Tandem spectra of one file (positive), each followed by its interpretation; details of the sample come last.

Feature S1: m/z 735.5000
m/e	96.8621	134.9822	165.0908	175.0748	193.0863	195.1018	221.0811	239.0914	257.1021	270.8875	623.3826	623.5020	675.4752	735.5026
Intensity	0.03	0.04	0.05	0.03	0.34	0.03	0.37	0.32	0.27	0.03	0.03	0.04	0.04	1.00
Candidate ion formulas, none certain: C42H71O10+, score 0.13. It comes off at 386 s.

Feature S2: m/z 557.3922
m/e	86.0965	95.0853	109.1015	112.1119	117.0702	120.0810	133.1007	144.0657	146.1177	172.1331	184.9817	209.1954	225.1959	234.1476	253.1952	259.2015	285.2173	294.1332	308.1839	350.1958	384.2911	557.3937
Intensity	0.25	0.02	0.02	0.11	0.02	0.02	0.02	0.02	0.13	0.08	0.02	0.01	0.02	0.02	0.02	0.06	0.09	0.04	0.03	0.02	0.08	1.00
Candidate ion formulas, none certain: C33H53N2O5+, score 0.08. By mass alone: 146.1177 C7H16NO2+, 144.0657 C6H10NO3+, 133.1007 C10H13+, 120.0810 C8H10N+, 117.0702 C9H9+, 112.1119 C7H14N+, 109.1015 C8H13+, 95.0853 C7H11+, 86.0965 C5H12N+. It comes off at 334 s.

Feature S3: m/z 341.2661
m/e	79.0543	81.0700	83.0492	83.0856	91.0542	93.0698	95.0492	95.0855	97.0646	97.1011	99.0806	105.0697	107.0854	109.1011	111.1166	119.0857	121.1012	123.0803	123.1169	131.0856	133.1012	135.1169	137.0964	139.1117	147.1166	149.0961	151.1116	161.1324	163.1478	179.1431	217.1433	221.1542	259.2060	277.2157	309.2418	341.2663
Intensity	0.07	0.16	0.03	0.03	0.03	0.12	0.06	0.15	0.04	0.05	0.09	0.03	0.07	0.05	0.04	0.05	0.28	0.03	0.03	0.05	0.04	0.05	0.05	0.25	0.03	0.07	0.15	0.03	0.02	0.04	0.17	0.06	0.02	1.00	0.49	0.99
By mass alone: 137.0964 C9H13O+, 135.1169 C10H15+, 121.1012 C9H13+, 119.0857 C9H11+, 109.1011 C8H13+, 107.0854 C8H11+, 99.0806 C6H11O+, 97.1011 C7H13+, 95.0855 C7H11+, 95.0492 C6H7O+, 93.0698 C7H9+, 81.0700 C6H9+, 79.0543 C6H7+. It comes off at 332 s.

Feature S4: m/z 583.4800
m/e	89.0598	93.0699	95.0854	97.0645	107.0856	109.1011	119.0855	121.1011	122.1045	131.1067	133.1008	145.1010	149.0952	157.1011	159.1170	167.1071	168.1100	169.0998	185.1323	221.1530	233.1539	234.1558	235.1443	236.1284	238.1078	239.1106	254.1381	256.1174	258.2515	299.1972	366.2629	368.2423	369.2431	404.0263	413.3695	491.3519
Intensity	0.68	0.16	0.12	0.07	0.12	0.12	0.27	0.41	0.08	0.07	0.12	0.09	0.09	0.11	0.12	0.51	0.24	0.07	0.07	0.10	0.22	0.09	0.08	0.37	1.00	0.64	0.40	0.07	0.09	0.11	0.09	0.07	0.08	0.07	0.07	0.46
By mass alone: 159.1170 C12H15+, 157.1011 C12H13+, 145.1010 C11H13+, 133.1008 C10H13+, 121.1011 C9H13+, 119.0855 C9H11+, 109.1011 C8H13+, 107.0856 C8H11+, 95.0854 C7H11+, 93.0699 C7H9+, 89.0598 C4H9O2+. It comes off at 355 s.

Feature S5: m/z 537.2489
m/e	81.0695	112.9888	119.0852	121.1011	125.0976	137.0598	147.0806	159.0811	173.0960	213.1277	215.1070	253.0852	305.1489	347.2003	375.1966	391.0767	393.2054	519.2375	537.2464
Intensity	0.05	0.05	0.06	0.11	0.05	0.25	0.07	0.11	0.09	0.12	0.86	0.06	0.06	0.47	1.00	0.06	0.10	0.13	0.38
ann	C6H9+	-	C9H11+	C9H13+	-	C8H9O2+	C10H11O+	C11H11O+	C12H13O+	C15H17O+	C14H15O2+	C16H13O3+	-	C24H27O2+	C25H27O3+	-	C25H29O4+	C31H35O7+ (loss of H2O)	C31H37O8+ precursor
Ion formula probably C31H37O8+. Estimated probability 0.65. It comes off at 237 s.

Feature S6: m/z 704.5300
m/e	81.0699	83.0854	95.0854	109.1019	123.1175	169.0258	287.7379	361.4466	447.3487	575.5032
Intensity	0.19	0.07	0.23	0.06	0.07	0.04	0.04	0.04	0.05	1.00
By mass alone: 123.1175 C9H15+, 109.1019 C8H13+, 95.0854 C7H11+, 83.0854 C6H11+, 81.0699 C6H9+. It comes off at 417 s.

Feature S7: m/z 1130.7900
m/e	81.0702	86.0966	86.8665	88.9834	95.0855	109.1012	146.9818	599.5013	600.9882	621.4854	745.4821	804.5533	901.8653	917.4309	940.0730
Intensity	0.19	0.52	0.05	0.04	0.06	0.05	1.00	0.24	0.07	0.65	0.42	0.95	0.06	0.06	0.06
By mass alone: 109.1012 C8H13+, 95.0855 C7H11+, 86.0966 C5H12N+, 81.0702 C6H9+. It comes off at 320 s.

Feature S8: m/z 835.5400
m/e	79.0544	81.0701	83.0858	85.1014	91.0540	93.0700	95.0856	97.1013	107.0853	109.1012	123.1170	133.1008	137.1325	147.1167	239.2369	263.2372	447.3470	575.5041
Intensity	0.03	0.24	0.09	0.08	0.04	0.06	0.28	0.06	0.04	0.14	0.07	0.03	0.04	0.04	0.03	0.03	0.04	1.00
By mass alone: 123.1170 C9H15+, 109.1012 C8H13+, 97.1013 C7H13+, 95.0856 C7H11+, 93.0700 C7H9+, 85.1014 C6H13+, 83.0858 C6H11+, 81.0701 C6H9+. It comes off at 313 s.

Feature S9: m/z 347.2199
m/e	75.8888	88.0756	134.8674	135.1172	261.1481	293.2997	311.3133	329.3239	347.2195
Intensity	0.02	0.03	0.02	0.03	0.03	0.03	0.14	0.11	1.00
By mass alone: 135.1172 C10H15+, 88.0756 C4H10NO+. It comes off at 308 s.

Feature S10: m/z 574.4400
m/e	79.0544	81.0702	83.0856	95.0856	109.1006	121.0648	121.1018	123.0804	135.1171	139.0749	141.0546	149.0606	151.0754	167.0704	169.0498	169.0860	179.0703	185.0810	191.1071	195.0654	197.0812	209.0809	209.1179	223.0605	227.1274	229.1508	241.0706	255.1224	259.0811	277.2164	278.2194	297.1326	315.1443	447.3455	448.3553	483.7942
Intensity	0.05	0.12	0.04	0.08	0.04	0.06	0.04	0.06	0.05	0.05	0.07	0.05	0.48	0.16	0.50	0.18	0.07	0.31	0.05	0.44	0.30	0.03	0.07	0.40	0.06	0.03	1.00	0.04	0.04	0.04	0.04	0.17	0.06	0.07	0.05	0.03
By mass alone: 135.1171 C10H15+, 95.0856 C7H11+, 81.0702 C6H9+. It comes off at 349 s.

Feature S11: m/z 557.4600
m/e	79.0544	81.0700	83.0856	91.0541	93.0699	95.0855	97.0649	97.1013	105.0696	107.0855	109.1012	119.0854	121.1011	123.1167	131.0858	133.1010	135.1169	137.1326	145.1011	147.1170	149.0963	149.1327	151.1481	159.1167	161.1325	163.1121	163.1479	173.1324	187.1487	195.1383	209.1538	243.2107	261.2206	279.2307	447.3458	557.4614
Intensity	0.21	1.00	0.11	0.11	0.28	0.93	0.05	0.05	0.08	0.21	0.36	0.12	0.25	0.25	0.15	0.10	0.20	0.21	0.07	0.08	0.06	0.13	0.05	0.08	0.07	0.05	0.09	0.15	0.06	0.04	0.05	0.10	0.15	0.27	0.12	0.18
ann	C6H7+	C6H9+	C6H11+	C7H7+	C7H9+	C7H11+	C6H9O+	C7H13+	C8H9+	C8H11+	C8H13+	C9H11+	C9H13+	C9H15+	C10H11+	C10H13+	C10H15+	C10H17+	C11H13+	C11H15+	C10H13O+	C11H17+	C11H19+	C12H15+	C12H17+	C11H15O+	C12H19+	C13H17+	C14H19+	C12H19O2+	C13H21O2+	C18H27+	C18H29O+	C18H31O2+	C28H47O4+	C36H61O4+ precursor
Ion formula probably C36H61O4+. Estimated probability 0.70. It comes off at 346 s.

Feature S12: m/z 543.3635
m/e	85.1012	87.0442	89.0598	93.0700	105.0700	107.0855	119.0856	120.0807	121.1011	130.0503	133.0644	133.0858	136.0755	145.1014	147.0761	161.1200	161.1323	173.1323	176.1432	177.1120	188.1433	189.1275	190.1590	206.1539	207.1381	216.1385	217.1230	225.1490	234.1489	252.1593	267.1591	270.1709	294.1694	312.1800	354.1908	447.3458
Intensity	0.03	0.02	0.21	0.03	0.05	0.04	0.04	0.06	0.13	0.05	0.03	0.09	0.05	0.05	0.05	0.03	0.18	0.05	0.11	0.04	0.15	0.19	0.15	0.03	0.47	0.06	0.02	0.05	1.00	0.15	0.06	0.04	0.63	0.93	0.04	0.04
ann	-	-	-	-	C8H9+	-	-	C8H10N+	C9H13+	C5H8NO3+	-	-	C8H10NO+	C11H13+	C5H11N2O3+	-	C12H17+	C13H17+	C12H18N+	-	C13H18N+	C13H17O+	C13H20N+	-	C13H19O2+	C14H18NO+	-	C13H21O3+	C14H20NO2+	C14H22NO3+	C15H23O4+	C14H24NO4+	C16H24NO4+	C16H26NO5+	C18H28NO6+	-
Ion formula probably C28H51N2O8+. Estimated probability 0.81. It comes off at 328 s.

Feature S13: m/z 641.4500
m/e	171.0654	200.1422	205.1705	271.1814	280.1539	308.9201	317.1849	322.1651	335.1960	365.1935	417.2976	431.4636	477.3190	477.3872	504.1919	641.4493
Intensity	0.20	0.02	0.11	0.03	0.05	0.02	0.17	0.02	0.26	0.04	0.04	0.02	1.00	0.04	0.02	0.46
ann	C8H11O4+	-	C13H21N2+	-	C15H22NO4+	-	-	-	-	C18H30NaO6+	-	-	-	-	-	C36H62N2NaO6+ precursor
Ion formula probably C36H62N2NaO6+. Another ion of the same compound would help confirm this. Estimated probability 0.77. It comes off at 355 s.

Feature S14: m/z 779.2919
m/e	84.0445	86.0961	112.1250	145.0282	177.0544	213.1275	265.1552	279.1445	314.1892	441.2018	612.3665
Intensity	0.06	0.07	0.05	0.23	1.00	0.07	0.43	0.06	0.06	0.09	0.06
By mass alone: 86.0961 C5H12N+, 84.0445 C4H6NO+. It comes off at 206 s.

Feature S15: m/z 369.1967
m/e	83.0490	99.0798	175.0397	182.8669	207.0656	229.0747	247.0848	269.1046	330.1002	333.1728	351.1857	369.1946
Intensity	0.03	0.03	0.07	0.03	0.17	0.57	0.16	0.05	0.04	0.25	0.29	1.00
Candidate ion formulas, none certain: C16H35O5P2+, score 0.09. Mass differences fit H2O to 351.1857. It comes off at 230 s.

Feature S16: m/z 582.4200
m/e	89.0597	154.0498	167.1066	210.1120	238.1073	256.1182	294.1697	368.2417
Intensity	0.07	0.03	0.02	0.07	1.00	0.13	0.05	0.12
Candidate ion formulas, none certain: C29H60NO10+, score 0.59. Top candidate: [M+NH4]+ of C29H56O10. Under C29H60NO10+: fragment formulas: 294.1697 C16H24NO4+, 256.1182 C12H18NO5+, 238.1073 C12H16NO4+, 210.1120 C11H16NO3+, 89.0597 C4H9O2+. It comes off at 356 s.

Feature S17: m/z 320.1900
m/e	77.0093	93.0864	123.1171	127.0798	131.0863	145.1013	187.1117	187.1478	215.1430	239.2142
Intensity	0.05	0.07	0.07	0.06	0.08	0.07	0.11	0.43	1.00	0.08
Candidate ion formulas, none certain: C15H30NO4S+, score 0.26. By mass alone: 145.1013 C11H13+, 131.0863 C10H11+, 123.1171 C9H15+. It comes off at 211 s.

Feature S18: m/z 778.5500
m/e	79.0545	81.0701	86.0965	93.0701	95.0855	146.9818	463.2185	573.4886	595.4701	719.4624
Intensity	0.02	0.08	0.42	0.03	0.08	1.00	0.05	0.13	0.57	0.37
By mass alone: 95.0855 C7H11+, 86.0965 C5H12N+, 81.0701 C6H9+. It comes off at 311 s.

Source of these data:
Species: Zea mays, Bacillus subtilis
Mass spectrometer: Q-Exactive
Preparation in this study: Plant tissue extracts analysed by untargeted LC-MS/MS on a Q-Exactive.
Material: seed
Time: time point T3
Data set: Corn Time Laps II
